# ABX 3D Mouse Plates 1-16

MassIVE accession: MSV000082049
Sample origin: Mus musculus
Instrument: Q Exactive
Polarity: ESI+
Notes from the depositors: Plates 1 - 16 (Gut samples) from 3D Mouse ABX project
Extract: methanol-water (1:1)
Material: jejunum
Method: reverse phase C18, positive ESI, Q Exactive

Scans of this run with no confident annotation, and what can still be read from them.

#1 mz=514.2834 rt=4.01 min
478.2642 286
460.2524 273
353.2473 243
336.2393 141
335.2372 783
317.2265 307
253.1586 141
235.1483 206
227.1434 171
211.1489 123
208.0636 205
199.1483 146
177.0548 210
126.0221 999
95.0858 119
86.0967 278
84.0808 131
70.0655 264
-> Tentatively 7-oxo-taurodeoxycholate, CC(CCC(=O)NCCS(=O)(=O)O)C1CCC2C3C(=O)CC4CC(O)CCC4(C)C3CC(O)C12C (C26H43NO7S, [M+H]+).
Structure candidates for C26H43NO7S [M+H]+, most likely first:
- 7-oxo-taurodeoxycholate, CC(CCC(=O)NCCS(=O)(=O)O)C1CCC2C3C(=O)CC4CC(O)CCC4(C)C3CC(O)C12C 0.53
- not listed 0.47
Peaks:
- m/z 70.0655 C4H8N+
- m/z 84.0808 C5H10N+
- m/z 86.0967 C5H12N+
- m/z 95.0858 C7H11+
- m/z 126.0221 C2H8NO3S+
- m/z 177.0548 C10H9O3+
- m/z 199.1483 C15H19+
- m/z 208.0636 C7H14NO4S+
- m/z 211.1489 C16H19+
- m/z 227.1434 C16H19O+
- m/z 235.1483 C18H19+
- m/z 253.1586 C18H21O+
- m/z 317.2265 C24H29+
- m/z 335.2372 C24H31O+
- m/z 353.2473 C24H33O2+
- m/z 460.2524 C26H38NO4S+ (3 H2O lost)
- m/z 478.2642 C26H40NO5S+ (2 H2O lost)

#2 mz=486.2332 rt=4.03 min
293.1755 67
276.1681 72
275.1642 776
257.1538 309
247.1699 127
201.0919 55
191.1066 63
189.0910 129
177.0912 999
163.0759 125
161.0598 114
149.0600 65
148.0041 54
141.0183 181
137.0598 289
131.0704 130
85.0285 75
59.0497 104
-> C23H36NO10+; most likely C23H32O10 as [M+NH4]+. No structure assigned. A better scan would help confirm this.
Peaks:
- m/z 59.0497 C3H7O+
- m/z 85.0285 C4H5O2+
- m/z 131.0704 C6H11O3+
- m/z 137.0598 C8H9O2+
- m/z 141.0183 C6H5O4+
- m/z 149.0600 C9H9O2+
- m/z 161.0598 C10H9O2+
- m/z 163.0759 C10H11O2+
- m/z 177.0912 C11H13O2+
- m/z 189.0910 C12H13O2+
- m/z 191.1066 C12H15O2+
- m/z 201.0919 C13H13O2+
- m/z 247.1699 C16H23O2+
- m/z 257.1538 C17H21O2+
- m/z 275.1642 C17H23O3+
- m/z 293.1755 C17H25O4+

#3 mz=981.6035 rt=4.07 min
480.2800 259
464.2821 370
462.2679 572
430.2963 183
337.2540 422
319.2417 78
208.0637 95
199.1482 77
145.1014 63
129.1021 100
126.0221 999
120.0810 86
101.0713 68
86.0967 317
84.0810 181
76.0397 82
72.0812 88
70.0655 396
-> Low-mass fragments fit 145.1014 C11H13+, 120.0810 C8H10N+, 101.0713 C4H9N2O+, 86.0967 C5H12N+, 84.0810 C5H10N+, 76.0397 C2H6NO2+, 72.0812 C4H10N+, 70.0655 C4H8N+. Often a marker: 86.0967 (leucine or isoleucine immonium), 84.0810 (lysine or pipecolate immonium), 70.0655 (proline immonium); isomers are possible. Formula: undetermined. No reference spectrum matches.

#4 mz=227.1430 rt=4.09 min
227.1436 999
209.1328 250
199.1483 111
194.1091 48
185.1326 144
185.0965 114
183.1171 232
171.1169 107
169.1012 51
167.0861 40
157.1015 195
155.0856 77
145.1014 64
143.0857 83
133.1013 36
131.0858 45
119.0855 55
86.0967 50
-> Mass differences fit H2O to 209.1328, CO to 199.1483, C2H2O to 185.1326, C3H6 to 185.0965. Low-mass fragments fit 171.1169 C13H15+, 169.1012 C13H13+, 167.0861 C13H11+, 157.1015 C12H13+, 155.0856 C12H11+, 145.1014 C11H13+, 143.0857 C11H11+, 133.1013 C10H13+, 131.0858 C10H11+, 119.0855 C9H11+. Formula: undetermined. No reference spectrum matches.

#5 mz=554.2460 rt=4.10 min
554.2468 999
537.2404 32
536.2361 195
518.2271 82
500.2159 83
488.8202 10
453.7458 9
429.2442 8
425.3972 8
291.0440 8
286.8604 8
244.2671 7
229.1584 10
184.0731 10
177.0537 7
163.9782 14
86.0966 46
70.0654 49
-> Mass differences fit H2O to 536.2361, 3 H2O to 500.2159. Low-mass fragments fit 86.0966 C5H12N+, 70.0654 C4H8N+. Often a marker: 70.0654 (proline immonium); isomers are possible. Formula: undetermined. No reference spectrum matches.

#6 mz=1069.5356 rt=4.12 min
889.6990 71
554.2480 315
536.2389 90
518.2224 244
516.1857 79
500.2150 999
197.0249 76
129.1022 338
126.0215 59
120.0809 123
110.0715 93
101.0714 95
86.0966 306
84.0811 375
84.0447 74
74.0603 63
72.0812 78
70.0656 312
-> Low-mass fragments fit 120.0809 C8H10N+, 110.0715 C5H8N3+, 101.0714 C4H9N2O+, 86.0966 C5H12N+, 84.0811 C5H10N+, 84.0447 C4H6NO+, 74.0603 C3H8NO+, 72.0812 C4H10N+, 70.0656 C4H8N+. Often a marker: 86.0966 (leucine or isoleucine immonium), 84.0811 (lysine or pipecolate immonium), 70.0656 (proline immonium); isomers are possible. Formula: undetermined. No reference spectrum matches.

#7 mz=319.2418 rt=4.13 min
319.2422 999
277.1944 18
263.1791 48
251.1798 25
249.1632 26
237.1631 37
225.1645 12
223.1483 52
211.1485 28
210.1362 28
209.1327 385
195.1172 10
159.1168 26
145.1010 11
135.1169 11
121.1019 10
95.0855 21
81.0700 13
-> Best ion formula, uncertain: C24H31+. A better scan would help confirm this.
Peaks:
- m/z 95.0855 C7H11+
- m/z 159.1168 C12H15+
- m/z 209.1327 C16H17+
- m/z 211.1485 C16H19+
- m/z 223.1483 C17H19+ (C7H12 lost)
- m/z 237.1631 C18H21+ (C6H10 lost)
- m/z 249.1632 C19H21+ (C5H10 lost)
- m/z 251.1798 C19H23+ (C5H8 lost)
- m/z 263.1791 C20H23+ (C4H8 lost)
- m/z 277.1944 C21H25+ (C3H6 lost)
- m/z 319.2422 C24H31+ precursor

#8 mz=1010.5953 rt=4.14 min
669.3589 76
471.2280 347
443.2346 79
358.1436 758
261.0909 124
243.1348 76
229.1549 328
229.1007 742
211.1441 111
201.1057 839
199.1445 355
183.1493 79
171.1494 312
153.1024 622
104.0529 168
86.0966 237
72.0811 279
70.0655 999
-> Low-mass fragments fit 171.1494 C9H19N2O+, 153.1024 C8H13N2O+, 86.0966 C5H12N+, 72.0811 C4H10N+, 70.0655 C4H8N+. Often a marker: 86.0966 (leucine or isoleucine immonium), 70.0655 (proline immonium); isomers are possible. Formula: undetermined. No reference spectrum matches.

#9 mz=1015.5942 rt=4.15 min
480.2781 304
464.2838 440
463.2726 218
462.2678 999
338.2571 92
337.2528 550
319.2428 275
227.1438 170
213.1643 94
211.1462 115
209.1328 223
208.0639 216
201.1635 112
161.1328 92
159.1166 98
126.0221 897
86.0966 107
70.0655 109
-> Low-mass fragments fit 161.1328 C12H17+, 159.1166 C12H15+, 86.0966 C5H12N+, 70.0655 C4H8N+. Formula: undetermined. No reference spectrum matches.

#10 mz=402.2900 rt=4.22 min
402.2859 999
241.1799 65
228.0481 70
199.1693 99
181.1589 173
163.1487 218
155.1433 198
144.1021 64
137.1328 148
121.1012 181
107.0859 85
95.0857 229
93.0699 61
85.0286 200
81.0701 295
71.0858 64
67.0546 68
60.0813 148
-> Low-mass fragments fit 163.1487 C12H19+, 155.1433 C10H19O+, 144.1021 C7H14NO2+, 137.1328 C10H17+, 121.1012 C9H13+, 107.0859 C8H11+, 95.0857 C7H11+, 93.0699 C7H9+, 85.0286 C4H5O2+, 81.0701 C6H9+, 71.0858 C5H11+, 67.0546 C5H7+, 60.0813 C3H10N+. Often a marker: 85.0286 (the acylcarnitine marker); isomers are possible. Formula: undetermined. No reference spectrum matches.

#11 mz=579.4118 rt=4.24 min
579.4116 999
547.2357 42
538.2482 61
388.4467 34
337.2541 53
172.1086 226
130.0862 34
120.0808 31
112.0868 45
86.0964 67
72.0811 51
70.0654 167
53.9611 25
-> Best ion formula, uncertain: C31H55N4O6+.
Peaks:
- m/z 70.0654 C4H8N+
- m/z 72.0811 C4H10N+
- m/z 86.0964 C5H12N+
- m/z 112.0868 C5H10N3+
- m/z 120.0808 C8H10N+
- m/z 130.0862 C6H12NO2+
- m/z 172.1086 C7H14N3O2+
- m/z 579.4116 C31H55N4O6+ precursor

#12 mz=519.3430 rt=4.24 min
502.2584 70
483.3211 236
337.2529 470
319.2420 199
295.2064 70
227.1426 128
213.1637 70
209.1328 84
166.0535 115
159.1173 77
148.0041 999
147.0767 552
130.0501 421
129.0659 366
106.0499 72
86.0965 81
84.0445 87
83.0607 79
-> Composition C29H47N2O6+; not identified further.
Peaks:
- m/z 83.0607 C4H7N2+
- m/z 84.0445 C4H6NO+
- m/z 86.0965 C5H12N+
- m/z 106.0499 C3H8NO3+
- m/z 129.0659 C5H9N2O2+
- m/z 130.0501 C5H8NO3+
- m/z 147.0767 C5H11N2O3+
- m/z 159.1173 C12H15+
- m/z 166.0535 C11H6N2+•
- m/z 209.1328 C16H17+
- m/z 213.1637 C16H21+
- m/z 227.1426 C16H19O+
- m/z 295.2064 C21H27O+
- m/z 337.2529 C24H33O+
- m/z 483.3211 C29H43N2O4+ (2 H2O lost)

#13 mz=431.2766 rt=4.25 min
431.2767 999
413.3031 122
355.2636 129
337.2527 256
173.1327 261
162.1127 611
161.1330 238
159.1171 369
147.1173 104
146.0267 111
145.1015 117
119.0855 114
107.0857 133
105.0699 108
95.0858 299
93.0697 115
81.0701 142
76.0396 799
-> C24H40NaO5+; most likely C24H40O5 as [M+Na]+. No structure assigned. A better scan would help confirm this.
Structure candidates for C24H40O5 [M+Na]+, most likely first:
- cholic acid, CC(CCC(=O)O)C1CCC2C3C(O)CC4CC(O)CCC4(C)C3CC(O)C12C 0.18
- CC(C(=O)OCCO)C1CCC2C3C(O)CC4CC(O)CCC4(C)C3CCC12C 0.04
- 3alpha,11beta,12beta-Trihydroxy-5beta-cholan-24-oic Acid, CC(CCC(=O)O)C1CCC2C3CCC4CC(O)CCC4(C)C3C(O)C(O)C12C 0.03
- 6a,12a-Dihydroxylithocholic acid, CC(CCC(=O)O)C1CCC2C3CC(O)C4CC(O)CCC4(C)C3CC(O)C12C 0.03
- 1,3,12-Trihydroxycholan-24-oic acid, CC(CCC(=O)O)C1CCC2C3CCC4CC(O)CC(O)C4(C)C3CC(O)C12C 0.03
- not listed 0.69
Peaks:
- m/z 81.0701 C6H9+
- m/z 93.0697 C7H9+
- m/z 95.0858 C7H11+
- m/z 105.0699 C8H9+
- m/z 107.0857 C8H11+
- m/z 119.0855 C9H11+
- m/z 145.1015 C11H13+
- m/z 147.1173 C11H15+
- m/z 159.1171 C12H15+
- m/z 161.1330 C12H17+
- m/z 173.1327 C13H17+
- m/z 337.2527 C24H33O+ (H7NaO4 lost)
- m/z 355.2636 C24H35O2+ (H5NaO3 lost)
- m/z 431.2767 C24H40NaO5+ precursor

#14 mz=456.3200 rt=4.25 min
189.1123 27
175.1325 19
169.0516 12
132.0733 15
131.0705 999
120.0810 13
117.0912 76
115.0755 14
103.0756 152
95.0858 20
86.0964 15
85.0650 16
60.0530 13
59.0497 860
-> Low-mass fragments fit 131.0705 C6H11O3+, 117.0912 C6H13O2+, 103.0756 C5H11O2+, 59.0497 C3H7O+. Formula: undetermined. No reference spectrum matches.

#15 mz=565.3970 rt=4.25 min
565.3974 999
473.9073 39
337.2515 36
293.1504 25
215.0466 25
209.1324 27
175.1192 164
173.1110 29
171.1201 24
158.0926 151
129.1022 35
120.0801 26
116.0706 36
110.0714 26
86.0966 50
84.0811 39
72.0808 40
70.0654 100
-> Tentatively Arg-CA, CC(CCC(=O)NC(CCCNC(=N)N)C(=O)O)C1CCC2C3C(O)CC4CC(O)CCC4(C)C3CC(O)C12C or a related isomer (C30H52N4O6, [M+H]+).
Peaks:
- m/z 70.0654 C4H8N+
- m/z 72.0808 C4H10N+
- m/z 84.0811 C5H10N+
- m/z 86.0966 C5H12N+
- m/z 110.0714 C5H8N3+
- m/z 116.0706 C5H10NO2+
- m/z 120.0801 C8H10N+
- m/z 158.0926 C6H12N3O2+
- m/z 175.1192 C6H15N4O2+
- m/z 209.1324 C16H17+
- m/z 293.1504 C15H21N2O4+
- m/z 565.3974 C30H53N4O6+ precursor
